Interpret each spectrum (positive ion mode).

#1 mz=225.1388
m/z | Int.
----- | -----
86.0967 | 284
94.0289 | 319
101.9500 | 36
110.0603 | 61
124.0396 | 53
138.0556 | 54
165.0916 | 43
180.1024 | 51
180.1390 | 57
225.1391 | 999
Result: Low-mass fragments fit 86.0967 C5H12N+. No confident formula. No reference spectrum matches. tR 3.4 min.

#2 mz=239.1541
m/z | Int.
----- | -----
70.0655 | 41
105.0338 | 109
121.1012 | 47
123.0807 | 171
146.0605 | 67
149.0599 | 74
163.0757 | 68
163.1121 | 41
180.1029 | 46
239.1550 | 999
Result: Low-mass fragments fit 70.0655 C4H8N+. No confident formula. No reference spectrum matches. tR 3.4 min.

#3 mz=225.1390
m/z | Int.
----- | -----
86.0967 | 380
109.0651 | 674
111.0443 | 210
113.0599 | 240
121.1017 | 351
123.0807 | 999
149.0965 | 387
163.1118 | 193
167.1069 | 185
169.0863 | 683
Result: Low-mass fragments fit 121.1017 C9H13+, 86.0967 C5H12N+. No confident formula. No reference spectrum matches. tR 3.4 min.

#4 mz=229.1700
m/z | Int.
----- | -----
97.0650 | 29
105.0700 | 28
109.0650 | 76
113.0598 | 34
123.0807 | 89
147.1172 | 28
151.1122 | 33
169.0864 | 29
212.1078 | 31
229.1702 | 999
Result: Best ion formula, uncertain: C15H21N2+. tR 3.4 min.

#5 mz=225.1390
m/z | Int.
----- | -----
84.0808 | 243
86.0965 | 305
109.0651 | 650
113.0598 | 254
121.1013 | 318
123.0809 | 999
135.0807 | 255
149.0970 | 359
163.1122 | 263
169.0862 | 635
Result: Low-mass fragments fit 121.1013 C9H13+, 86.0965 C5H12N+. No confident formula. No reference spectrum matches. tR 3.4 min.

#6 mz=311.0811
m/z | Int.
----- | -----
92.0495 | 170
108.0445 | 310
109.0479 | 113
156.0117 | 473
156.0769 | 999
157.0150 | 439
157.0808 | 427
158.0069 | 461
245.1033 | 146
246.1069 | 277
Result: [M+H]+ of C12H14N4O4S, probably Sulfadimethoxine, COc1cc(NS(=O)(=O)c2ccc(N)cc2)nc(OC)n1. Class: Benzene and substituted derivatives. Confidence 0.76. tR 3.4 min.
Fragment ions: 245.1033 = C12H13N4O2+; 156.0769 = C6H10N3O2+ (*Nc1cc(OC)nc(OC)n1); 156.0117 = C6H6NO2S+ (*S(=O)(=O)c1ccc(N)cc1); 108.0445 = C6H6NO+; 92.0495 = C6H6N+ (*c1ccc(N)cc1)
Ranked candidates for C12H14N4O4S [M+H]+: Sulfadimethoxine, COc1cc(NS(=O)(=O)c2ccc(N)cc2)nc(OC)n1: 76%; sulphamoprine, COc1cc(OC)nc(NS(=O)(=O)c2ccc(N)cc2)n1: 9%; Sulfadoxine, COc1ncnc(NS(=O)(=O)c2ccc(N)cc2)c1OC: 5%; other: 10%

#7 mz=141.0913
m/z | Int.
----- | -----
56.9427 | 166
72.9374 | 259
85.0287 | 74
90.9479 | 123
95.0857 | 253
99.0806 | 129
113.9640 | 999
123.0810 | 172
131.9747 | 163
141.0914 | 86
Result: Ion C8H13O2+, likely [M+H]+ of C8H12O2; structure open. Much of the strong signal is not assigned to this ion. tR 3.5 min.

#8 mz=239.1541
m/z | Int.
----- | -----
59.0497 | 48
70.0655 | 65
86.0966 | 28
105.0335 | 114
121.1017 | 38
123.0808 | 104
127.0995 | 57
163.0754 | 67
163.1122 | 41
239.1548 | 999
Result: Low-mass fragments fit 121.1017 C9H13+, 86.0966 C5H12N+, 70.0655 C4H8N+, 59.0497 C3H7O+. No confident formula. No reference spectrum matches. tR 3.5 min.

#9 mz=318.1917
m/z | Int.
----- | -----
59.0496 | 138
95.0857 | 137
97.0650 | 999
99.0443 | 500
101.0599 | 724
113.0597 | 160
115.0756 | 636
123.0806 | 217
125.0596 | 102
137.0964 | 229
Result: Ion C15H28NO6+, likely [M+NH4]+ of C15H24O6; structure open. Confidence 0.89. tR 3.5 min.
Fragment ions: 137.0964 = C9H13O+; 125.0596 = C7H9O2+; 123.0806 = C8H11O+; 115.0756 = C6H11O2+; 113.0597 = C6H9O2+; 101.0599 = C5H9O2+; 99.0443 = C5H7O2+; 97.0650 = C6H9O+; 95.0857 = C7H11+; 59.0496 = C3H7O+
Ranked candidates for C15H24O6 [M+NH4]+: CC=COC1C(C2COC(C)(C)O2)OC2OC(C)(C)OC21: 11%; other: 89%

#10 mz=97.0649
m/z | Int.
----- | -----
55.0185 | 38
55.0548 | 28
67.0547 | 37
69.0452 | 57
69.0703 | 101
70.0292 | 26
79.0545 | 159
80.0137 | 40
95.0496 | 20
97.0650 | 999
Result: Ion C6H9O+, likely [M+H]+ of C6H8O; structure open. Confidence 0.86. tR 3.5 min.
Fragment ions: 97.0650 = C6H9O+ (precursor); 79.0545 = C6H7+; 69.0703 = C5H9+; 67.0547 = C5H7+; 55.0548 = C4H7+; 55.0185 = C3H3O+
Ranked candidates for C6H8O [M+H]+: 2-cyclohexen-1-one, O=C1C=CCCC1: 13%; 3-methyl-2-cyclopenten-1-one, CC1=CC(=O)CC1: 11%; CC1=CCCC1=O: 6%; other: 70%

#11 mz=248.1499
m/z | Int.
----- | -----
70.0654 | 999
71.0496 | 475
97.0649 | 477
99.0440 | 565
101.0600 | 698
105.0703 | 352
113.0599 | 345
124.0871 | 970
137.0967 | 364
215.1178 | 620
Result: Best ion formula, uncertain: C11H22NO5+. Confidence 0.67. tR 3.6 min.
Fragment ions: 137.0967 = C9H13O+; 113.0599 = C6H9O2+; 105.0703 = C8H9+; 101.0600 = C5H9O2+; 99.0440 = C5H7O2+; 97.0649 = C6H9O+; 71.0496 = C4H7O+

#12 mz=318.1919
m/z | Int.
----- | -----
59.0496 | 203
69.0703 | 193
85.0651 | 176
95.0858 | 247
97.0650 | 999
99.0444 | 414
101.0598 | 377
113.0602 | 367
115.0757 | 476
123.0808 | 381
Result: Ion C15H28NO6+, likely [M+NH4]+ of C15H24O6; structure open. Confidence 0.85. tR 3.6 min.
Fragment ions: 123.0808 = C8H11O+; 115.0757 = C6H11O2+; 113.0602 = C6H9O2+; 101.0598 = C5H9O2+; 99.0444 = C5H7O2+; 97.0650 = C6H9O+; 95.0858 = C7H11+; 85.0651 = C5H9O+; 69.0703 = C5H9+; 59.0496 = C3H7O+
Ranked candidates for C15H24O6 [M+NH4]+: CC=COC1C(C2COC(C)(C)O2)OC2OC(C)(C)OC21: 11%; other: 89%

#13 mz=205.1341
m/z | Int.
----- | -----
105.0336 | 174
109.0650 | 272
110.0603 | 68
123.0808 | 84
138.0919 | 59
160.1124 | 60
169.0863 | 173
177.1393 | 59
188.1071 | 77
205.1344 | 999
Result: Ion C12H17N2O+, likely [M+H]+ of C12H16N2O; structure open. Confidence 0.72. tR 3.6 min.
Fragment ions: 205.1344 = C12H17N2O+ (precursor); 188.1071 = C12H14NO+; 177.1393 = C11H17N2+; 160.1124 = C11H14N+; 138.0919 = C8H12NO+; 123.0808 = C8H11O+; 110.0603 = C6H8NO+; 109.0650 = C7H9O+; 105.0336 = C7H5O+

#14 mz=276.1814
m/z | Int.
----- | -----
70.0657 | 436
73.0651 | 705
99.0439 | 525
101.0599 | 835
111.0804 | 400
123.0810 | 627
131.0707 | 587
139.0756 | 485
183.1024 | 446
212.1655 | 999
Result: Best ion formula, uncertain: C13H26NO5+. Confidence 0.57. tR 3.6 min.
Fragment ions: 212.1655 = C12H22NO2+; 183.1024 = C10H15O3+; 139.0756 = C8H11O2+; 131.0707 = C6H11O3+; 123.0810 = C8H11O+; 111.0804 = C7H11O+; 101.0599 = C5H9O2+; 99.0439 = C5H7O2+; 73.0651 = C4H9O+

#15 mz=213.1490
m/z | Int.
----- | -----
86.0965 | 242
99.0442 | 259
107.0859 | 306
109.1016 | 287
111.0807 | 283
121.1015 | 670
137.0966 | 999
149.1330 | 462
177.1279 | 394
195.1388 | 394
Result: Precursor loses H2O to 195.1388, 2 H2O to 177.1279, CH2O2 + H2O to 149.1330. Low-mass fragments fit 149.1330 C11H17+, 137.0966 C9H13O+, 121.1015 C9H13+, 111.0807 C7H11O+, 109.1016 C8H13+, 107.0859 C8H11+, 99.0442 C5H7O2+. No confident formula. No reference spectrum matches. tR 3.6 min.

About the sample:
Organism or sample type: Homo sapiens
Acquired on: Q Exactive
Treatment: peroxymonosulfate bleaching
Method: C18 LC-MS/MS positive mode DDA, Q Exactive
Material: tooth crown (enamel and dentin)
Project: phase 3 300 human teeth samples
